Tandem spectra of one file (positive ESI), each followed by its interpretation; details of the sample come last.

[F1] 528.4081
57.071 (38) C4H9+,
71.051 (5),
71.087 (27) C5H11+,
72.085 (4),
73.067 (26),
83.085 (10) C6H11+,
85.100 (28) C6H13+,
88.049 (9),
89.060 (100) C4H9O2+,
90.064 (12),
91.074 (7) C4H11O2+,
95.089 (3),
131.068 (5),
133.085 (40) C6H13O3+,
447.760 (14)
-> [M+NH4]+ of C26H54O9; a weak lead is CCCCCCCCCCOCCOCCOCCOCCOCCOCCOCCOCCO or something close to it. Likely class: Organooxygen compounds. (p = 0.68). Retention 2.4 min.
Chance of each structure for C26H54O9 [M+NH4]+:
  CCCCCCCCCCOCCOCCOCCOCCOCCOCCOCCOCCO (68%)
  none of these (32%)

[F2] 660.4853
57.069 (15) C4H9+,
69.031 (17),
69.070 (15) C5H9+,
71.068 (15),
71.085 (3),
73.065 (17) C4H9O+,
85.100 (33) C6H13+,
86.101 (20),
89.060 (100) C4H9O2+,
91.074 (7) C4H11O2+,
99.116 (15) C7H15+,
117.092 (17) C6H13O2+,
131.074 (8),
133.086 (13) C6H13O3+,
173.092 (7),
217.195 (7) C16H25+,
218.171 (8),
222.114 (3),
240.040 (11),
263.898 (16),
350.179 (5) C15H28NO8+,
356.115 (5),
424.150 (12)
-> C32H70NO12+; most likely C32H66O12 as [M+NH4]+. No structure assigned. (p = 0.75). Retention 2.3 min.
Chance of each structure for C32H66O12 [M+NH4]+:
  CCCCCCCCCCOCCOCCOCCOCCOCCOCCOCCOCCOCCOCCOCCO (38%)
  CCCCCCCCOCCCCOCCOCCOCCOCCOCCOCCOCCOCCOCCOCCO (6%)
  CCCCCCCCOCC(CC)OCCOCCOCCOCCOCCOCCOCCOCCOCCOCCO (5%)
  CCCCCCOCCOCCOCCOCCOCCOCCOCCOCCOCCOCCOCCOCCCC (3%)
  none of these (48%)

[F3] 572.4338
57.069 (21) C4H9+,
71.086 (37) C5H11+,
85.104 (42),
89.060 (100) C4H9O2+,
90.061 (6),
93.070 (32) C7H9+,
118.095 (12),
133.083 (10),
143.056 (6),
174.071 (11),
213.163 (6) C16H21+,
259.056 (4),
275.068 (20),
276.084 (10),
359.113 (14),
393.171 (9),
455.120 (8),
555.277 (8)
-> Likely CCCCCCCCCCOCCOCCOCCOCCOCCOCCOCCOCCOCCO or a close isomer (C28H58O10, [M+NH4]+). (p = 0.70). Retention 2.4 min.
Chance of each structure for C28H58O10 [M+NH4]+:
  CCCCCCCCCCOCCOCCOCCOCCOCCOCCOCCOCCOCCO (70%)
  none of these (30%)

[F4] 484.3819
57.070 (11) C4H9+,
71.085 (23) C5H11+,
73.065 (6) C4H9O+,
85.100 (16) C6H13+,
89.060 (100) C4H9O2+,
90.061 (9),
99.115 (9),
117.094 (3),
133.086 (51) C6H13O3+,
134.091 (9),
135.097 (3),
141.163 (6) C10H21+,
167.956 (3),
177.112 (20) C8H17O4+,
178.111 (5),
185.189 (8) C12H25O+,
186.194 (3),
199.221 (3),
229.212 (12),
230.216 (3),
265.164 (3),
273.242 (14),
327.203 (8) C14H31O8+,
467.358 (11) C24H51O8+ (loss of NH3),
468.355 (5) C23H50NO8+ (loss of CH4),
484.381 (3) C24H54NO8+ precursor
-> [M+NH4]+ of C24H50O8; a weak lead is CCCCCCCCCCOCCOCCOCCOCCOCCOCCOCCO or something close to it. Likely class: Organooxygen compounds. (p = 0.66). Retention 2.4 min.
Chance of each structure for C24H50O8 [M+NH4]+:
  CCCCCCCCCCOCCOCCOCCOCCOCCOCCOCCO (66%)
  none of these (34%)

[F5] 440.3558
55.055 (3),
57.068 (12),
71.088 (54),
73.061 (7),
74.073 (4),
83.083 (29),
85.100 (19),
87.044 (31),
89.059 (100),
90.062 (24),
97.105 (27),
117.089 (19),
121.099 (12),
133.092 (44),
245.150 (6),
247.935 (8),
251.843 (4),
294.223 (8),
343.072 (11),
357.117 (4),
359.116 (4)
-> C22H50NO7+; most likely C22H46O7 as [M+NH4]+. No structure assigned. Much of the strong signal is not assigned to this ion. Retention 2.4 min.

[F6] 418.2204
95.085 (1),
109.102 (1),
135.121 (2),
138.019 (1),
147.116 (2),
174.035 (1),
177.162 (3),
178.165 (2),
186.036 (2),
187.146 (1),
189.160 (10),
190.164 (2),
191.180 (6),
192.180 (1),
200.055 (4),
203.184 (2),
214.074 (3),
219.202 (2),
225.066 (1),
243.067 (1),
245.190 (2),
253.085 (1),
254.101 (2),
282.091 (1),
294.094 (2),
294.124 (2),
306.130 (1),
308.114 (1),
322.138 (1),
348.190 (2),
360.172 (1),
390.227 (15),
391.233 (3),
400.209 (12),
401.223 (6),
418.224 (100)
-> Precursor loses H2O to 400.209, CO to 390.227. Small ions: 109.102 C8H13+. Formula: undetermined. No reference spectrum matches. Retention 2.4 min.

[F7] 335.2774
55.016 (15) C3H3O+,
57.070 (100) C4H9+,
69.066 (15),
71.085 (19) C5H11+,
85.097 (7),
89.057 (7),
154.009 (8),
159.088 (10),
242.063 (4)
-> C18H39O5+; most likely C18H38O5 as [M+H]+. No structure assigned. A better scan would help confirm this. (p = 0.92). Retention 2.4 min.
Chance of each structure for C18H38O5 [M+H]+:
  2-[2-[2-(2-decoxyethoxy)ethoxy]ethoxy]ethanol, CCCCCCCCCCOCCOCCOCCOCCO (42%)
  2-[2-[2-[2-(3-methylnonoxy)ethoxy]ethoxy]ethoxy]ethanol, CCCCCCC(C)CCOCCOCCOCCOCCO (5%)
  none of these (53%)

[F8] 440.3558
57.072 (9),
71.086 (12) C5H11+,
85.100 (3),
89.060 (27) C4H9O2+,
109.095 (8),
117.095 (7),
133.086 (25) C6H13O3+,
177.105 (4),
229.213 (11),
239.142 (6),
283.174 (20) C12H27O7+,
283.191 (10),
284.175 (8),
423.334 (100) C22H47O7+ (loss of NH3),
424.338 (21),
425.338 (16),
440.361 (49) C22H50NO7+ precursor
-> C22H50NO7+; most likely C22H46O7 as [M+NH4]+. No structure assigned. Likely class: Organooxygen compounds. A better scan would help confirm this. (p = 0.93). Retention 2.4 min.
Chance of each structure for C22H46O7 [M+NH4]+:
  CCCCCCCCCCOCCOCCOCCOCCOCCOCCO (41%)
  CC(C)CCCCCCCOCCOCCOCCOCCOCCOCCO (5%)
  none of these (54%)

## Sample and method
Source: Antarctic bacteria
Mass spectrometer: Agilent QTOF
Preparation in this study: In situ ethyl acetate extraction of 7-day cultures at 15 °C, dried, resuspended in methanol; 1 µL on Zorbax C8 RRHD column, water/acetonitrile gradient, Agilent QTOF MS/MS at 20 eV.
Treatment: sodium nitroprusside (SNP)
Project: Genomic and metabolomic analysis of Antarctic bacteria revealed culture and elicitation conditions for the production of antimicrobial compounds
Keywords: Metabolome, Antarctic, Bacteria
